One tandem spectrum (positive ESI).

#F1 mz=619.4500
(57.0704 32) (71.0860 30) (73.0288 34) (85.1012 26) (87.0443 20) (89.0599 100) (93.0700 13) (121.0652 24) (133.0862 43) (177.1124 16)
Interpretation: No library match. Formula: undetermined. Small ions: 133.0862 C6H13O3+, 121.0652 C8H9O+, 93.0700 C7H9+, 89.0599 C4H9O2+, 87.0443 C4H7O2+, 85.1012 C6H13+, 73.0288 C3H5O2+, 71.0860 C5H11+, 57.0704 C4H9+. It comes off at 287 s.

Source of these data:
Sample origin: Homo sapiens
Mass spectrometer: Q Exactive
Run details: extract: ethanol-water (9:1); material: arm skin swab; time: day 1; method: C18 reverse phase, positive ESI, Q Exactive
Tags: SEED, untargeted metabolomics, fecal
Repository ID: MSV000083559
